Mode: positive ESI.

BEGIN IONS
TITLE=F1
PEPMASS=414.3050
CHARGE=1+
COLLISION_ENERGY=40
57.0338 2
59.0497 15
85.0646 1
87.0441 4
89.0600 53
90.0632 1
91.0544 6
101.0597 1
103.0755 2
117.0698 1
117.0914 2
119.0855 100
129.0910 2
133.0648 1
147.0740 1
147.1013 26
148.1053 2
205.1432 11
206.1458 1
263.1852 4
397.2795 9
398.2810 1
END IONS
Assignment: C19H44NO8+; most likely C19H40O8 as [M+NH4]+. No structure assigned. Retention time: 6.0 min.
Annotated peaks: 397.2795 C19H41O8+ (loss of NH3); 205.1432 C10H21O4+; 147.1013 C7H15O3+; 119.0855 C9H11+; 91.0544 C7H7+; 89.0600 C4H9O2+; 87.0441 C4H7O2+; 59.0497 C3H7O+

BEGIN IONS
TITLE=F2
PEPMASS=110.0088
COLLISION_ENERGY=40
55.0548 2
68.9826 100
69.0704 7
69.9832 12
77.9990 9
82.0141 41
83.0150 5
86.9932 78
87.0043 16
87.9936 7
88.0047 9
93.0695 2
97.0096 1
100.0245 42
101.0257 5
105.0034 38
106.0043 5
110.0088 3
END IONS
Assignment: Reads as magnesium adduct ion (MgC3H4NO2+). Retention time: 6.0 min.

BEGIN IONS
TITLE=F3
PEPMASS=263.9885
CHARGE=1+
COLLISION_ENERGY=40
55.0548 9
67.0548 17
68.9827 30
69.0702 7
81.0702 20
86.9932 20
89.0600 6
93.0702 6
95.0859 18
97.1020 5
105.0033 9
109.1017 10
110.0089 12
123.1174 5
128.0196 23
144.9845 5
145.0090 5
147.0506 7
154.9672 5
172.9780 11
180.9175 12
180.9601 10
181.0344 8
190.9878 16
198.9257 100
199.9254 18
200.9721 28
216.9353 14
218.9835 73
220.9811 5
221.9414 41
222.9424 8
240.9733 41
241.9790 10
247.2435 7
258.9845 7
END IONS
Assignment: Reads as inorganic or metal-containing ion. Retention time: 6.0 min.

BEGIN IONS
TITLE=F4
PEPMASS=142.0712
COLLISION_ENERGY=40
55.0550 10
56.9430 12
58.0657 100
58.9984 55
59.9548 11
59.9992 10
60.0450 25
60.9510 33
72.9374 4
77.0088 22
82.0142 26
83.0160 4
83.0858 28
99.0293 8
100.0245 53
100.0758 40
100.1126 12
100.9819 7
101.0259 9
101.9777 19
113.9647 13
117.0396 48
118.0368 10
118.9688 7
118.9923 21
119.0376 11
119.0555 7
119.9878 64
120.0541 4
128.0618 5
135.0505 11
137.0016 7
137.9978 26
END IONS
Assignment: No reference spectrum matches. Formula: undetermined. Neutral losses: C3H6 to 100.0245. Retention time: 6.0 min.

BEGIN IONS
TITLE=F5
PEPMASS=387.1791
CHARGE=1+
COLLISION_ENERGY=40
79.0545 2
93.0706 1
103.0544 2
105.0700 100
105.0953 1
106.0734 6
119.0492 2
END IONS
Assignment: Tentatively Cc1ccc(C2OC3COC(c4ccc(C)cc4)OC3C(C(O)CO)O2)cc1 (C22H26O6, [M+H]+). Retention time: 6.0 min.
Annotated peaks: 105.0700 C8H9+
Possible structures for C22H26O6 [M+H]+ (probability): Cc1ccc(C2OC3COC(c4ccc(C)cc4)OC3C(C(O)CO)O2)cc1, p=0.59; something else, p=0.41

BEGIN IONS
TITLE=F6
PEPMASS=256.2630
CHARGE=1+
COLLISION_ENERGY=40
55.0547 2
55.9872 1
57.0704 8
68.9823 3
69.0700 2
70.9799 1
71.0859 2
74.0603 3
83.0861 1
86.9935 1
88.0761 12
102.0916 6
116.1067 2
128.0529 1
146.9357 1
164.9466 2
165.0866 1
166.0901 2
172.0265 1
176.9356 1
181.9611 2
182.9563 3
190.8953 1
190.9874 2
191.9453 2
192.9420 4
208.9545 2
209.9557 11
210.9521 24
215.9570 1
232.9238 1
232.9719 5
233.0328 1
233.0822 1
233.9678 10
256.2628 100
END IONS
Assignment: The ion is C16H34NO+. Retention time: 6.0 min.

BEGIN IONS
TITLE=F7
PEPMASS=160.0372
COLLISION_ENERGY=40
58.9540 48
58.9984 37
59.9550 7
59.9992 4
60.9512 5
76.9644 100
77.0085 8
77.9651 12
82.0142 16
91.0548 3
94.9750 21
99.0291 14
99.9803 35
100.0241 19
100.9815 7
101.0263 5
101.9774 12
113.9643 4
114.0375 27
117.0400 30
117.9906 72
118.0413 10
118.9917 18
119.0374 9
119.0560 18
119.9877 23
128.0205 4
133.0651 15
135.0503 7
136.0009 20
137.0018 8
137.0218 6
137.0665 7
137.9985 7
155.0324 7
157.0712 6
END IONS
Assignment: Reads as magnesium adduct ion (MgC5H11NOCl+). Retention time: 6.0 min.

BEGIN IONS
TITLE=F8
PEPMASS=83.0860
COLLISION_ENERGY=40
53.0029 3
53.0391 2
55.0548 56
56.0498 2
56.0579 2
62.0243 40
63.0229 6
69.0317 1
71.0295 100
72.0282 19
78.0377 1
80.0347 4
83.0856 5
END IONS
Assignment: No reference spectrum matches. Formula: undetermined. Neutral losses: C2H4 to 55.0548. Fragments with one fitting formula: 55.0548 C4H7+. The spectrum may be mixed. Retention time: 6.0 min.

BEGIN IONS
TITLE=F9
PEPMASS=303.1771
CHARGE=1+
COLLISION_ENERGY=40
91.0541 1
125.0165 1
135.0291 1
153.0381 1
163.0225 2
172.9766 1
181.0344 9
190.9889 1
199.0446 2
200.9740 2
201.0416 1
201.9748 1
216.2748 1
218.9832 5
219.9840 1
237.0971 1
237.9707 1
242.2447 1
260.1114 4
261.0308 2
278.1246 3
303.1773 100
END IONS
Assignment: Tentative composition C13H28NaO6+. Another ion of the same compound would help confirm this. Retention time: 6.0 min.

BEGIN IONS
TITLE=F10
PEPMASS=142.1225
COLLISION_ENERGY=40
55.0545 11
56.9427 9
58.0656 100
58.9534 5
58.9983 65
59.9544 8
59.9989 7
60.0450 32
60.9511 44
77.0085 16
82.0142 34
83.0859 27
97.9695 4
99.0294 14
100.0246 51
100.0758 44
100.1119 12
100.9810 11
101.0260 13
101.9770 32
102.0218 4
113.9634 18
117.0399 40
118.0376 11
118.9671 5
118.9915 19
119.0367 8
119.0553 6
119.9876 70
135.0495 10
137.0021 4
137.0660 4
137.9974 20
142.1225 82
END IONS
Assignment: The ion is C8H16NO+. This scan alone may not settle the call. Much of the strong signal is not assigned to this ion. The spectrum may be mixed. Retention time: 6.0 min.

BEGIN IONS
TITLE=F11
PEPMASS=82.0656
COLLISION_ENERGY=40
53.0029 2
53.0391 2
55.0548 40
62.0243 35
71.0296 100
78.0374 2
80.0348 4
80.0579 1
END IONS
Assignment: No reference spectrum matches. Formula: undetermined. Neutral losses: HCN to 55.0548. Fragments with one fitting formula: 55.0548 C4H7+. The spectrum may be mixed. Retention time: 6.0 min.

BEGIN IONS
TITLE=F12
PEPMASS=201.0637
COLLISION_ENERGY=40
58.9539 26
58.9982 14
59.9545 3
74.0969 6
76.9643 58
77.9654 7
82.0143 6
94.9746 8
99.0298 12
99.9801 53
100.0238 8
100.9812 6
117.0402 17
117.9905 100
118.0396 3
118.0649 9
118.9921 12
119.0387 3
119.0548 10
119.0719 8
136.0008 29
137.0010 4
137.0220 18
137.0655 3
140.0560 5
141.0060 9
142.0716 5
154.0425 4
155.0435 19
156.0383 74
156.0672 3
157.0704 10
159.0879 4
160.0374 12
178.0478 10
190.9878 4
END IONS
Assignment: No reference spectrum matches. Formula: undetermined. Fragments with one fitting formula: 118.0649 C8H8N+. Retention time: 6.0 min.

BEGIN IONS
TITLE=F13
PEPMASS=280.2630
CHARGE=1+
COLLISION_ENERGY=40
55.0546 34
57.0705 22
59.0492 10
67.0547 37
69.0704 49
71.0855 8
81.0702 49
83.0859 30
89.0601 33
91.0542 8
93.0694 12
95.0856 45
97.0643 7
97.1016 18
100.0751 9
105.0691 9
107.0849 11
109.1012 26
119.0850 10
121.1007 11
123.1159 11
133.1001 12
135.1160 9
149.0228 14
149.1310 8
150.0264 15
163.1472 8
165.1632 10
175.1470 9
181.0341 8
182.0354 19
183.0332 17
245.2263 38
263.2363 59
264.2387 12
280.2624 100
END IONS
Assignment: A weak lead: FA 18:2 amide, C18H33NO, [M+H]+. Retention time: 6.0 min.
Annotated peaks: 280.2624 C18H34NO+ precursor; 263.2363 C18H31O+ (loss of NH3); 245.2263 C18H29+ (loss of H2O + NH3); 165.1632 C12H21+; 163.1472 C12H19+; 135.1160 C10H15+; 121.1007 C9H13+; 119.0850 C9H11+; 109.1012 C8H13+; 107.0849 C8H11+; 105.0691 C8H9+; 100.0751 C5H10NO+; 97.1016 C7H13+; 97.0643 C6H9O+; 95.0856 C7H11+; 93.0694 C7H9+; 91.0542 C7H7+; 83.0859 C6H11+; 81.0702 C6H9+; 71.0855 C5H11+; 69.0704 C5H9+; 67.0547 C5H7+; 59.0492 C3H7O+; 57.0705 C4H9+; 55.0546 C4H7+

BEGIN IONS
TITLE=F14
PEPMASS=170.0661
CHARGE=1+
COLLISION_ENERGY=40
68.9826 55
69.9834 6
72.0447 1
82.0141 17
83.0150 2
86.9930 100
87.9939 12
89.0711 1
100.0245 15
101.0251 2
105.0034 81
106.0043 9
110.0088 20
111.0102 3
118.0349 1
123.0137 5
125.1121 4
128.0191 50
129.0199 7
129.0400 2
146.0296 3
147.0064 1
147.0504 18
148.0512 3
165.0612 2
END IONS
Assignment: Reads as magnesium adduct ion (MgC6H12NO3+). Retention time: 6.0 min.

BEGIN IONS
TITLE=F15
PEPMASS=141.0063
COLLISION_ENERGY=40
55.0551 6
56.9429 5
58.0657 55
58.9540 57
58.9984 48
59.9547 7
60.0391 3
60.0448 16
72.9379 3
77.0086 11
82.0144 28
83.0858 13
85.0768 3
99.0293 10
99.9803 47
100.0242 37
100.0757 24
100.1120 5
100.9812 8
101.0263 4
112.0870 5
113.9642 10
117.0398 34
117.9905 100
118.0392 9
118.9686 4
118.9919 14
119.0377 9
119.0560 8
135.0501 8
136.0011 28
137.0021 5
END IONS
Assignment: Reads as magnesium adduct ion (MgC4H6N2Cl+). Retention time: 6.0 min.

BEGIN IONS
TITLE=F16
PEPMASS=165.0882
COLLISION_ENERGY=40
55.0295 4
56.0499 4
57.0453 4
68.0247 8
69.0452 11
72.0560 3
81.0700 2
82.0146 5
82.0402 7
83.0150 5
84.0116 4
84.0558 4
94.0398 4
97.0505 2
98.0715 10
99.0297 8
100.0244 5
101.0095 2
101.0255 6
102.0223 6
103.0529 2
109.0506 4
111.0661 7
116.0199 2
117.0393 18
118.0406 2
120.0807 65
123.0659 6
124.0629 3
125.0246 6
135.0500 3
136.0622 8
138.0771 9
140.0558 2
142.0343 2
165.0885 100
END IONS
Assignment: Tentative composition C6H9N6+. This spectrum alone may not be enough to confirm it. Retention time: 6.0 min.

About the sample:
Source: Homo sapiens
Instrument: Thermo Q Exactive HF-X Orbitrap
Method: positive ion mode
Strain: SNU-668 Erastin-resistant
Genotype: non-targeting control shRNA
Material: gastric cancer cells
Run details: treatment: Control; sample source: NC2
Title: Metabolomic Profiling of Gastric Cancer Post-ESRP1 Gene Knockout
